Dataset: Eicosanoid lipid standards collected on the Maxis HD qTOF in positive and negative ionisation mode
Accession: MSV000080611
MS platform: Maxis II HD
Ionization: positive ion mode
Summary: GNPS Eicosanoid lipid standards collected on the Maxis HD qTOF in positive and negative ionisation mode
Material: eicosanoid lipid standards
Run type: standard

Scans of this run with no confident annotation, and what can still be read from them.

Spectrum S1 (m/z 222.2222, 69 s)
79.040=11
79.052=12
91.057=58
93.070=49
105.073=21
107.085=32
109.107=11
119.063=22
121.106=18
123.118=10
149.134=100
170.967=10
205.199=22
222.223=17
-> The ion is C15H28N+. This scan alone may not settle the call.

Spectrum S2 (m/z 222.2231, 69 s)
81.066=10
91.054=32 C7H7+
93.069=30 C7H9+
95.047=13
107.060=6
107.085=20 C8H11+
109.106=6
121.100=22 C9H13+
122.107=9
123.116=22
149.135=100 C11H17+ (C4H11N lost)
151.031=6
174.990=9
205.192=11
-> The ion is C15H28N+. This scan alone may not settle the call.

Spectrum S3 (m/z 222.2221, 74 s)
79.061=15
81.063=8
83.089=6
91.018=8
91.053=23 C7H7+
93.069=21 C7H9+
107.085=58 C8H11+
119.085=7 C9H11+
133.078=7
135.042=7
149.134=100 C11H17+ (C4H11N lost)
158.940=6
176.989=10
205.189=7
-> The ion is C15H28N+. This scan alone may not settle the call.

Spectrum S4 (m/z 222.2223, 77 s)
81.068=14
93.069=70 C7H9+
95.052=13
95.083=15
105.045=23
105.066=29
107.085=38 C8H11+
108.086=12
109.102=34 C8H13+
119.064=13
121.104=23
149.133=100 C11H17+ (C4H11N lost)
194.993=14
205.200=26
-> The ion is C15H28N+. This scan alone may not settle the call.

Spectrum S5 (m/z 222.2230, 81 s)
77.039=7 C6H5+
79.051=6
90.045=7
91.057=18
93.068=17
95.068=6
107.085=26 C8H11+
108.092=10
109.104=16
121.103=11 C9H13+
123.120=12
135.119=6 C10H15+ (C5H13N lost)
149.134=100 C11H17+ (C4H11N lost)
205.195=22 C15H25+ (NH3 lost)
-> The ion is C15H28N+. This scan alone may not settle the call.

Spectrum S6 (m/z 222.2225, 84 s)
79.056=28 C6H7+
91.053=19
93.070=68 C7H9+
105.071=33 C8H9+
106.068=11
107.085=47 C8H11+
109.105=14
121.101=33 C9H13+
123.119=11 C9H15+ (C6H13N lost)
135.116=19 C10H15+ (C5H13N lost)
143.012=12
149.135=100
176.989=17
205.199=32
-> The ion is C15H28N+. This scan alone may not settle the call.

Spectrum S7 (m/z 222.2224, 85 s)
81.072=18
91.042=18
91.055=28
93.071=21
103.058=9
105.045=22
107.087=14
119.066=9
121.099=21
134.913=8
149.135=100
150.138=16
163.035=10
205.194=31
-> The ion is C15H28N+. This scan alone may not settle the call. Much of the strong signal is not assigned to this ion.

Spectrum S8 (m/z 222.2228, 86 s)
79.053=19
81.072=14
93.070=19 C7H9+
95.052=28
105.073=24
107.087=36 C8H11+
108.088=7
109.066=7
109.101=8 C8H13+
111.112=11
121.100=13
123.117=9 C9H15+ (C6H13N lost)
149.135=100 C11H17+ (C4H11N lost)
205.195=42 C15H25+ (NH3 lost)
-> The ion is C15H28N+. This scan alone may not settle the call.

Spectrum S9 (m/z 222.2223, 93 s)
91.051=14
96.971=15
103.059=16
105.046=15
107.086=100 C8H11+
119.063=15
119.087=16 C9H11+
121.102=80 C9H13+
139.054=26
149.134=83 C11H17+ (C4H11N lost)
150.135=53
163.150=29 C12H19+ (C3H9N lost)
205.197=50 C15H25+ (NH3 lost)
209.009=19
-> The ion is C15H28N+. This scan alone may not settle the call.

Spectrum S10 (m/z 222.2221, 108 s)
79.035=14
81.068=32
91.052=41
93.070=46 C7H9+
95.049=29
106.040=14
107.033=11
107.086=57 C8H11+
109.105=13
123.115=13
135.116=27
149.133=100 C11H17+ (C4H11N lost)
205.195=44 C15H25+ (NH3 lost)
206.192=11 C14H24N+ (CH4 lost)
-> Likely formula C15H27N ([M+H]+, ion C15H28N+). This scan alone may not settle the call.

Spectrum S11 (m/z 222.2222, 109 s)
81.069=22 C6H9+
91.035=12
91.055=33 C7H7+
92.060=9
93.069=55 C7H9+
95.048=18
105.071=21 C8H9+
107.086=44 C8H11+
117.068=10
121.101=35 C9H13+
135.117=25 C10H15+ (C5H13N lost)
149.132=100
177.956=9
205.193=40
-> The ion is C15H28N+.

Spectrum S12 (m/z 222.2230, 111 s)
90.951=13
91.053=20
93.070=71 C7H9+
95.085=27 C7H11+
106.077=10
107.050=7
107.087=18 C8H11+
109.067=7
119.091=9
134.998=8
135.116=15
149.135=100 C11H17+ (C4H11N lost)
150.140=10
205.201=38
-> The ion is C15H28N+. This scan alone may not settle the call.

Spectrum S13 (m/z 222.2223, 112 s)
93.070=34 C7H9+
94.077=11
105.046=10
107.086=54 C8H11+
108.089=15
110.071=10
135.112=17
149.135=100 C11H17+ (C4H11N lost)
150.137=15
154.970=12
194.155=10
205.167=8
205.199=20
218.009=10
-> The ion is C15H28N+. This scan alone may not settle the call.

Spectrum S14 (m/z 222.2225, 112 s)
79.039=8
81.073=7
93.071=47 C7H9+
95.050=8
105.049=16
105.073=9
107.050=16
107.087=60 C8H11+
108.087=8
121.102=12 C9H13+
149.134=100 C11H17+ (C4H11N lost)
150.137=10
205.198=14 C15H25+ (NH3 lost)
206.197=11
-> The ion is C15H28N+. This scan alone may not settle the call.

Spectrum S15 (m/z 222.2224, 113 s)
83.087=8 C6H11+
91.055=20 C7H7+
93.071=30 C7H9+
95.051=10
105.038=7
105.073=12
107.086=50 C8H11+
109.105=7
119.055=8
121.100=21
122.105=7
149.134=100 C11H17+ (C4H11N lost)
151.074=6
205.191=29
-> The ion is C15H28N+. This scan alone may not settle the call.
